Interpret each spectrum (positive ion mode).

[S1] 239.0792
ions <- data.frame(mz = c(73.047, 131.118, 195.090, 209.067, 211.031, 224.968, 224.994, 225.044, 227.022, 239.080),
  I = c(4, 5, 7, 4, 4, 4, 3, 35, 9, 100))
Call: Best ion formula, uncertain: C12H12N2NaO2+. Another ion of the same compound would help confirm this. The spectrum may be mixed. tR 249 s. CE 32.

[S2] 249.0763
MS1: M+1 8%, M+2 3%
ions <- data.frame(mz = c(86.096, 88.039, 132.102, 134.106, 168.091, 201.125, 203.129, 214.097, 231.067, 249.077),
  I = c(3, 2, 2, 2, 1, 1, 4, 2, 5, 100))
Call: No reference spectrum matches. No confident formula. Losses from the precursor: H2O to 231.067. By mass alone: 132.102 C6H14NO2+, 88.039 C3H6NO2+, 86.096 C5H12N+. Possible markers: 86.096 (leucine or isoleucine immonium). tR 236 s. CE 32.

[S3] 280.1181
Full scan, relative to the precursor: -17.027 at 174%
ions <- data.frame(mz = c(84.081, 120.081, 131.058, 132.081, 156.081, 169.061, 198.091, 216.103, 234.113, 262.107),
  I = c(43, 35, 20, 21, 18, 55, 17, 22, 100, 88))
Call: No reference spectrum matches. No confident formula. Losses from the precursor: H2O to 262.107, CH2O2 to 234.113, CH2O2 + H2O to 216.103. By mass alone: 156.081 C11H10N+, 132.081 C9H10N+, 120.081 C8H10N+, 84.081 C5H10N+. Possible markers: 120.081 (phenylalanine immonium), 84.081 (lysine or pipecolate immonium). tR 235 s. CE 32.

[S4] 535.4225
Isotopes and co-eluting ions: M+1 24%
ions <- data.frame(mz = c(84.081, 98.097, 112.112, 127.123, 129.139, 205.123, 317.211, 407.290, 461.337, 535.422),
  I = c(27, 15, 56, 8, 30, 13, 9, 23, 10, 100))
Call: Best ion formula, uncertain: C30H55N4O4+. Estimated probability 0.81. tR 246 s. CE 32.
Peaks: 535.422 C30H55N4O4+ (precursor) | 461.337 C27H45N2O4+ loss of C3H10N2 | 407.290 C23H39N2O4+ loss of C7H16N2 | 317.211 C20H29O3+ | 205.123 C13H17O2+ | 129.139 C7H17N2+ | 127.123 C7H15N2+ | 112.112 C7H14N+ | 98.097 C6H12N+ | 84.081 C5H10N+

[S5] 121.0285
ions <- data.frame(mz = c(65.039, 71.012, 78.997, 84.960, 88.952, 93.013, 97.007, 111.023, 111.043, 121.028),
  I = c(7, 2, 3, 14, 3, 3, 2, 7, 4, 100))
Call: Best ion formula, uncertain: C7H5O2+. The spectrum may be mixed. tR 239 s. CE 32.

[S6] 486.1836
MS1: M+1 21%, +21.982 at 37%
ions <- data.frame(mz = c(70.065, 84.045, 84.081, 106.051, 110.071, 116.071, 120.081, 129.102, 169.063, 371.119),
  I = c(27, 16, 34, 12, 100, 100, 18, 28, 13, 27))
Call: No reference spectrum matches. No confident formula. By mass alone: 129.102 C6H13N2O+, 120.081 C8H10N+, 116.071 C5H10NO2+, 110.071 C5H8N3+, 84.081 C5H10N+, 84.045 C4H6NO+, 70.065 C4H8N+. Possible markers: 120.081 (phenylalanine immonium), 110.071 (histidine immonium), 84.081 (lysine or pipecolate immonium). tR 234 s. CE 32.

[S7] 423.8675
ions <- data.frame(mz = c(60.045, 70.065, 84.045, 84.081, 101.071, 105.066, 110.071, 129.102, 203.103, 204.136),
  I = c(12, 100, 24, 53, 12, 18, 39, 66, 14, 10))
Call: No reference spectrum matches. No confident formula. By mass alone: 129.102 C6H13N2O+, 110.071 C5H8N3+, 105.066 C3H9N2O2+, 101.071 C4H9N2O+, 84.081 C5H10N+, 84.045 C4H6NO+, 70.065 C4H8N+, 60.045 C2H6NO+. Possible markers: 110.071 (histidine immonium), 84.081 (lysine or pipecolate immonium), 84.045 (glutamate or glutamine fragment). The spectrum may be mixed. tR 246 s. CE 32.

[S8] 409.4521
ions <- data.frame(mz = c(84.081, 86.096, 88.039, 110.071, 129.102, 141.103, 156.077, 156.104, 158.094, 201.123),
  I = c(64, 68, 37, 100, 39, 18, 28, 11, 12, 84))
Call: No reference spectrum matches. No confident formula. By mass alone: 156.077 C6H10N3O2+, 141.103 C7H13N2O+, 129.102 C6H13N2O+, 110.071 C5H8N3+, 88.039 C3H6NO2+, 86.096 C5H12N+, 84.081 C5H10N+. Possible markers: 110.071 (histidine immonium), 86.096 (leucine or isoleucine immonium), 84.081 (lysine or pipecolate immonium). The spectrum may be mixed. tR 246 s. CE 32.

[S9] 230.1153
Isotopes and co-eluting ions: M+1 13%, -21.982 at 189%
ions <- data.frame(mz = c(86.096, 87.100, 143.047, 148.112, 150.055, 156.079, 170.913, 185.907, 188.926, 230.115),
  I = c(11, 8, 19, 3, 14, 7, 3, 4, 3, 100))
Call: C12H17NNaO2+; most likely C12H17NO2 as [M+Na]+. No structure assigned. Estimated probability 0.80. tR 240 s. CE 32.
Peaks: 230.115 C12H17NNaO2+ (precursor) | 156.079 C9H11NNa+ loss of C3H6O2 | 150.055 C8H8NO2+ loss of C4H9Na | 148.112 C10H14N+ loss of C2H3NaO2 | 143.047 C8H8NaO+ loss of C4H9NO | 86.096 C5H12N+ loss of C7H5NaO2

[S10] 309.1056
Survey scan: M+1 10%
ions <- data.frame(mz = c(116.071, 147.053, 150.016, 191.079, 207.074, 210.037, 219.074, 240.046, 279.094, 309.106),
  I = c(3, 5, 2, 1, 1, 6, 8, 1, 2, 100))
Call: Best ion formula, uncertain: C12H18N2NaO6+. Estimated probability 0.64. tR 241 s. CE 32.
Peaks: 309.106 C12H18N2NaO6+ (precursor) | 219.074 C9H12N2NaO3+ loss of C3H6O3 | 210.037 C7H9NNaO5+ loss of C5H9NO | 207.074 C8H12N2NaO3+ loss of C4H6O3 | 191.079 C8H12N2NaO2+ loss of C4H6O4 | 150.016 C5H5NNaO3+ loss of C7H13NO3 | 147.053 C6H8N2NaO+ loss of C6H10O5 | 116.071 C5H10NO2+ loss of C7H8NNaO4

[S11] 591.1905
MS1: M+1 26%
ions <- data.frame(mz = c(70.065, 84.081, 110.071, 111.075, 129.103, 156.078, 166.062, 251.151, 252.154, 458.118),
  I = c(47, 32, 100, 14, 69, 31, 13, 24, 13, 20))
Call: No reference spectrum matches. No confident formula. By mass alone: 129.103 C6H13N2O+, 110.071 C5H8N3+, 84.081 C5H10N+, 70.065 C4H8N+. Possible markers: 110.071 (histidine immonium), 84.081 (lysine or pipecolate immonium), 70.065 (proline immonium). tR 245 s. CE 32.

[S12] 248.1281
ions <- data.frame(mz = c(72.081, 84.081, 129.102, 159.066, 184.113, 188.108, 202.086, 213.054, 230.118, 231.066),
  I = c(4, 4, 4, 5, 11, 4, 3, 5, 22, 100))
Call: Best ion formula, uncertain: C14H18NO3+. Some main peaks are unassigned, so the spectrum may be mixed. The spectrum may be mixed. tR 231 s. CE 32.

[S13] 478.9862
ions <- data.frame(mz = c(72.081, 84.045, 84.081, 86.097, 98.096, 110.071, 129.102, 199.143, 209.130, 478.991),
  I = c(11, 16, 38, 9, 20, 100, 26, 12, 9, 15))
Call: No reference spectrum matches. No confident formula. By mass alone: 129.102 C6H13N2O+, 110.071 C5H8N3+, 98.096 C6H12N+, 86.097 C5H12N+, 84.081 C5H10N+, 84.045 C4H6NO+, 72.081 C4H10N+. Possible markers: 110.071 (histidine immonium), 84.081 (lysine or pipecolate immonium), 84.045 (glutamate or glutamine fragment). The spectrum may be mixed. tR 248 s. CE 32.

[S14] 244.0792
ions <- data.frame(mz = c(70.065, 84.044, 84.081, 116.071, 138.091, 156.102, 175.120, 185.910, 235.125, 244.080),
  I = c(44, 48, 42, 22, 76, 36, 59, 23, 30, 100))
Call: The ion is C8H15NNaO6+. This scan alone may not settle the call. Estimated probability 0.96. The spectrum may be mixed. tR 242 s. CE 32.
Peaks: 244.080 C8H15NNaO6+ (precursor) | 116.071 C5H10NO2+ loss of C3H5NaO4 | 84.081 C5H10N+ loss of C3H5NaO6 | 84.044 C4H6NO+ loss of C4H9NaO5 | 70.065 C4H8N+ loss of C4H7NaO6

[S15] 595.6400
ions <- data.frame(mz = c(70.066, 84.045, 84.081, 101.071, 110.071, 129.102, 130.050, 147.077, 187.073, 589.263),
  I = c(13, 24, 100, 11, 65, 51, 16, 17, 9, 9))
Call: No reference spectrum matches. No confident formula. By mass alone: 147.077 C5H11N2O3+, 130.050 C5H8NO3+, 129.102 C6H13N2O+, 110.071 C5H8N3+, 101.071 C4H9N2O+, 84.081 C5H10N+, 84.045 C4H6NO+, 70.066 C4H8N+. Possible markers: 110.071 (histidine immonium), 84.081 (lysine or pipecolate immonium), 84.045 (glutamate or glutamine fragment). The spectrum may be mixed. tR 247 s. CE 32.

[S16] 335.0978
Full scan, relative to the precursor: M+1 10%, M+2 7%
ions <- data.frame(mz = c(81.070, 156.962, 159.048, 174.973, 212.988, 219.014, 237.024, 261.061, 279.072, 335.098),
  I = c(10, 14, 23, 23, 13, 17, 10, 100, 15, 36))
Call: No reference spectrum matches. Candidate ion formulas, none certain: C13H19O10+, score 0.82. Assuming C13H19O10+: assigned ions: 279.072 C10H15O9+, 261.061 C10H13O8+, 237.024 C7H9O9+, 219.014 C7H7O8+, 212.988 C4H5O10+, 174.973 CH3O10+, 156.962 CHO9+, 81.070 C6H9+. tR 239 s. CE 32.

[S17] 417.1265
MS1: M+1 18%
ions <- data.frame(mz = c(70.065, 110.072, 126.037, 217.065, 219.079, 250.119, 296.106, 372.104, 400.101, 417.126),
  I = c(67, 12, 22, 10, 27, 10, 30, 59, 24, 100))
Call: C16H25N4O5S2+; most likely C16H24N4O5S2 as [M+H]+. No structure assigned. Estimated probability 0.80. tR 237 s. CE 32.
Structure candidates for C16H24N4O5S2 [M+H]+, most likely first: NC1CSSCC(C(=O)O)NC(=O)C2CCCN2C(=O)C2CCCN2C1=O (in silico) (12%) | not listed (88%)
Peaks: 417.126 C16H25N4O5S2+ (precursor) | 400.101 C16H22N3O5S2+ loss of NH3 | 372.104 C15H22N3O4S2+ loss of CH3NO | 296.106 C13H18N3O3S+ loss of C3H7NO2S | 250.119 C12H16N3O3+ loss of C4H9NO2S2 | 126.037 C6H8NS+ | 110.072 C5H8N3+ | 70.065 C4H8N+

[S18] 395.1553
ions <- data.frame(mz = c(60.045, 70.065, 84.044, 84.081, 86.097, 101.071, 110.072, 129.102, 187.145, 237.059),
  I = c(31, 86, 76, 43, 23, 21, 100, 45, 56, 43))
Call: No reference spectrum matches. No confident formula. By mass alone: 110.072 C5H8N3+, 101.071 C4H9N2O+, 86.097 C5H12N+, 84.081 C5H10N+, 84.044 C4H6NO+, 70.065 C4H8N+, 60.045 C2H6NO+. Possible markers: 110.072 (histidine immonium), 86.097 (leucine or isoleucine immonium), 84.081 (lysine or pipecolate immonium). The spectrum may be mixed. tR 230 s. CE 32.

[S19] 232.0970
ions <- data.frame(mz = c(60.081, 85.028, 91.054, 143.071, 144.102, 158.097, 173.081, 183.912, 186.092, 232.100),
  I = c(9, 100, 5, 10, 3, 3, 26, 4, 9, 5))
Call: Best ion formula, uncertain: C13H14NO3+. Estimated probability 0.81. The spectrum may be mixed. tR 238 s. CE 32.
Peaks: 186.092 C12H12NO+ loss of CH2O2 | 143.071 C7H11O3+ loss of C6H3N | 91.054 C7H7+ loss of C6H7NO3 | 85.028 C4H5O2+ loss of C9H9NO

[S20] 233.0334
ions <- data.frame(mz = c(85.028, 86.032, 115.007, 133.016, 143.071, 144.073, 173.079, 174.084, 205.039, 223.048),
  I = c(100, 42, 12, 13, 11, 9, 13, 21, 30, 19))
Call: Reads as calcium adduct ion (CaC7H13O6+). This scan alone may not settle the call. Estimated probability 0.71. The spectrum may be mixed. tR 241 s. CE 32.

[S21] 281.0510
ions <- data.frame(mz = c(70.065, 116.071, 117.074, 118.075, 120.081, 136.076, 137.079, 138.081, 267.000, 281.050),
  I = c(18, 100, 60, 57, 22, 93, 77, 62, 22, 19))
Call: Likely siloxane background ion. This scan alone may not settle the call. Estimated probability 0.93. tR 248 s. CE 32.

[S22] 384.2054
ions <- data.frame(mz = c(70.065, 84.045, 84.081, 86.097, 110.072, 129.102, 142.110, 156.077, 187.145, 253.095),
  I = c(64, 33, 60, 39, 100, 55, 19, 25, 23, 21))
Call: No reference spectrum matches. No confident formula. By mass alone: 156.077 C6H10N3O2+, 129.102 C6H13N2O+, 110.072 C5H8N3+, 86.097 C5H12N+, 84.081 C5H10N+, 84.045 C4H6NO+, 70.065 C4H8N+. Possible markers: 110.072 (histidine immonium), 86.097 (leucine or isoleucine immonium), 84.081 (lysine or pipecolate immonium). The spectrum may be mixed. tR 247 s. CE 32.

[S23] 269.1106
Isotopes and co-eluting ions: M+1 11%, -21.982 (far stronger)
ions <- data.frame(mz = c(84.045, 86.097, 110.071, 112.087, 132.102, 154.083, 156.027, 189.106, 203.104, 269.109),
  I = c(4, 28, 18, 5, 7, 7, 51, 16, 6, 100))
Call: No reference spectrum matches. No confident formula. By mass alone: 132.102 C6H14NO2+, 112.087 C5H10N3+, 110.071 C5H8N3+, 86.097 C5H12N+, 84.045 C4H6NO+. Possible markers: 110.071 (histidine immonium), 86.097 (leucine or isoleucine immonium). tR 237 s. CE 32.

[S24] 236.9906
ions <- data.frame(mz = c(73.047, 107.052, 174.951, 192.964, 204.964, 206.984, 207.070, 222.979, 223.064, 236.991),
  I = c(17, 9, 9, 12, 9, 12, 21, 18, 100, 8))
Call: Likely siloxane background ion. Estimated probability 0.95. The spectrum may be mixed. tR 240 s. CE 32.

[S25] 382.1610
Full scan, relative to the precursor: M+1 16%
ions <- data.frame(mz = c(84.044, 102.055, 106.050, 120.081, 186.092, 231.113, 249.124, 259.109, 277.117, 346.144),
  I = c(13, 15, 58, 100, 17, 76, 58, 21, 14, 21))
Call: Tentatively Glu-Phe-Ser, NC(CCC(=O)O)C(=O)NC(Cc1ccccc1)C(=O)NC(CO)C(=O)O or a related isomer (C17H23N3O7, [M+H]+). Estimated probability 0.67. tR 240 s. CE 32.
Structure candidates for C17H23N3O7 [M+H]+, most likely first: Glu-Phe-Ser, NC(CCC(=O)O)C(=O)NC(Cc1ccccc1)C(=O)NC(CO)C(=O)O (67%) | not listed (33%)
Peaks: 249.124 C13H17N2O3+ loss of C4H7NO4 | 231.113 C13H15N2O2+ loss of C4H9NO5 | 186.092 C12H12NO+ loss of C5H12N2O6 | 120.081 C8H10N+ | 106.050 C3H8NO3+ | 102.055 C4H8NO2+ | 84.044 C4H6NO+

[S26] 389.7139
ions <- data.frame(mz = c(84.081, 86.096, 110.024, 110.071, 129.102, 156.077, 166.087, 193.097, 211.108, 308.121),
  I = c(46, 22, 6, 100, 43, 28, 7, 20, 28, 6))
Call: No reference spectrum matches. No confident formula. By mass alone: 156.077 C6H10N3O2+, 129.102 C6H13N2O+, 110.071 C5H8N3+, 86.096 C5H12N+, 84.081 C5H10N+. Possible markers: 110.071 (histidine immonium), 86.096 (leucine or isoleucine immonium), 84.081 (lysine or pipecolate immonium). The spectrum may be mixed. tR 245 s. CE 32.

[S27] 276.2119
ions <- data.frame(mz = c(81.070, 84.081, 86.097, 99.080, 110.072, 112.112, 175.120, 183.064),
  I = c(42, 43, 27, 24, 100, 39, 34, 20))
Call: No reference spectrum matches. No confident formula. By mass alone: 112.112 C7H14N+, 99.080 C6H11O+, 86.097 C5H12N+, 84.081 C5H10N+. Possible markers: 86.097 (leucine or isoleucine immonium), 84.081 (lysine or pipecolate immonium). tR 245 s. CE 32.

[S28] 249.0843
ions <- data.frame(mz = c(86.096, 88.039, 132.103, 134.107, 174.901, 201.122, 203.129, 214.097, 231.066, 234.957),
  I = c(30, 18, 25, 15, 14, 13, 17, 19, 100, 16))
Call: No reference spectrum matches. No confident formula. By mass alone: 88.039 C3H6NO2+, 86.096 C5H12N+. Possible markers: 86.096 (leucine or isoleucine immonium). The spectrum may be mixed. tR 238 s. CE 32.

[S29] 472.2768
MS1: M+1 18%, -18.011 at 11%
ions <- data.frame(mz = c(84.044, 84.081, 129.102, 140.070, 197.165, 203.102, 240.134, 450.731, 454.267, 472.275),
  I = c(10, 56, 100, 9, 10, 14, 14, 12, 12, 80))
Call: Best ion formula, uncertain: C21H38N5O7+. Estimated probability 0.76. tR 243 s. CE 32.
Peaks: 472.275 C21H38N5O7+ (precursor) | 454.267 C21H36N5O6+ loss of H2O | 240.134 C11H18N3O3+ | 203.102 C8H15N2O4+ | 197.165 C11H21N2O+ | 129.102 C6H13N2O+ | 84.081 C5H10N+ | 84.044 C4H6NO+

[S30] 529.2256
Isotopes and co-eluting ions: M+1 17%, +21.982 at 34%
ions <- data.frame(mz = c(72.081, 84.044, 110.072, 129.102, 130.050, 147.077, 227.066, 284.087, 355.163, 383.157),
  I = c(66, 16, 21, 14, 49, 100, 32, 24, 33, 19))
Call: C21H33N6O10+; most likely C21H32N6O10 as [M+H]+. No structure assigned. Estimated probability 0.87. tR 243 s. CE 32.
Structure candidates for C21H32N6O10 [M+H]+, most likely first: CC(C)C(NC(=O)CNC(=O)C(CC(=O)O)NC(=O)C1CCC(=O)N1)C(=O)NC(CCC(N)=O)C(=O)O (in silico) (16%) | not listed (84%)
Peaks: 383.157 C16H23N4O7+ loss of C5H10N2O3 | 284.087 C11H14N3O6+ | 227.066 C9H11N2O5+ | 147.077 C5H11N2O3+ | 130.050 C5H8NO3+ | 129.102 C6H13N2O+ | 110.072 C5H8N3+ | 84.044 C4H6NO+ | 72.081 C4H10N+

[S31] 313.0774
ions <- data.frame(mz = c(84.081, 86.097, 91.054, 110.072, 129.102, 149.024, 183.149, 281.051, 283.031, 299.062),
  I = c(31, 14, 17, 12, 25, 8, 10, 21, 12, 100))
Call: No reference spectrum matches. No confident formula. By mass alone: 91.054 C7H7+, 86.097 C5H12N+, 84.081 C5H10N+. Possible markers: 91.054 (benzyl or tropylium), 84.081 (lysine or pipecolate immonium). The spectrum may be mixed. tR 242 s. CE 32.

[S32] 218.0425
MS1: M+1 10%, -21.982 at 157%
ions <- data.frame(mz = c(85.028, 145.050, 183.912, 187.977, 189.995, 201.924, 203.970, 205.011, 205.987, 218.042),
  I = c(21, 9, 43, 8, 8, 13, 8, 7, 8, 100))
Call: The ion is C9H9NNaO4+. Another ion of the same compound would help confirm this. tR 240 s. CE 32.

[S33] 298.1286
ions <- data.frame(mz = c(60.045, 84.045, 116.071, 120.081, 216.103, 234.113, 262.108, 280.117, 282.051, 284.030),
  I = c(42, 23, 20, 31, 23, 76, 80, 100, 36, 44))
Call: Best ion formula, uncertain: C14H20NO6+. Estimated probability 0.74. The spectrum may be mixed. tR 234 s. CE 32.
Peaks: 280.117 C14H18NO5+ loss of H2O | 262.108 C14H16NO4+ loss of 2 H2O | 234.113 C13H16NO3+ loss of CH2O2 + H2O | 216.103 C13H14NO2+ loss of CH6O4 | 120.081 C8H10N+ loss of C6H10O6 | 116.071 C5H10NO2+ loss of C9H10O4 | 84.045 C4H6NO+ | 60.045 C2H6NO+

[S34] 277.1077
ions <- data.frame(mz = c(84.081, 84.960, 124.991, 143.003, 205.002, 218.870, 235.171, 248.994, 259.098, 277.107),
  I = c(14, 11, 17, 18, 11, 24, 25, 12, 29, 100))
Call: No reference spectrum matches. No confident formula. Losses from the precursor: H2O to 259.098. By mass alone: 84.081 C5H10N+. Possible markers: 84.081 (lysine or pipecolate immonium). The spectrum may be mixed. tR 249 s. CE 32.

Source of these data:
MS platform: Thermo Q Exactive HF-X Orbitrap
Run type: pooled QC
Sample: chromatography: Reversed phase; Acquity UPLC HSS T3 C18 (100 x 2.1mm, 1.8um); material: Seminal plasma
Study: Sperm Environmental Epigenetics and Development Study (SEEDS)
